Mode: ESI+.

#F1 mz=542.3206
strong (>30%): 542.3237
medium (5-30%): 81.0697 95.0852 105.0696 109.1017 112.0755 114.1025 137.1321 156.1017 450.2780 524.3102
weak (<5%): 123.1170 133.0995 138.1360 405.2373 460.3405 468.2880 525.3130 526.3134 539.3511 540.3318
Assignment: Losses from the precursor: H2O to 524.3102. Candidate ion formulas, none certain: C26H50NNaO7P+ (score 0.66, explains 75%); C30H44N3O6+ (score 0.11, explains 72%). If right, neutral C26H50NO7P, [M+Na]+. Assuming C26H50NNaO7P+: peaks explained: 524.3102 C26H48NNaO6P+, 112.0755 C6H10NO+, 95.0852 C7H11+, 81.0697 C6H9+. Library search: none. RT 10.2 min.

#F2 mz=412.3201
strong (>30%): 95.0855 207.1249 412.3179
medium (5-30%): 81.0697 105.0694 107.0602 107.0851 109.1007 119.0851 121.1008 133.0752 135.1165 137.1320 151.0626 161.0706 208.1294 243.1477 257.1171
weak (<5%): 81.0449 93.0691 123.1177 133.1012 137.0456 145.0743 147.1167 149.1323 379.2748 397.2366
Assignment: Tentative composition C27H42NO2+. RT 10.2 min.

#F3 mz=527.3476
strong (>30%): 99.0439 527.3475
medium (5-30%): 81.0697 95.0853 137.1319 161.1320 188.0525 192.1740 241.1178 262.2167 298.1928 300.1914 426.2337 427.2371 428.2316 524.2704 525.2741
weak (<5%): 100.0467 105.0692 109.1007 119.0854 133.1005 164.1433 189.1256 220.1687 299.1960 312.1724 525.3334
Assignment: Fragments with one fitting formula: 164.1433 C11H18N+, 119.0854 C9H11+, 95.0853 C7H11+, 81.0697 C6H9+. Formula: undetermined. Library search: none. RT 10.2 min.

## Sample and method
Species: Dictyonella (sponge)
Material: frozen sponge tissue
Setting: Solomon Islands
Extract: dichloromethane-methanol (1:1)
Method: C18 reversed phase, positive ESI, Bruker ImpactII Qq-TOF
Data set: Mass spec data for marine sponges of disparate phylogeny
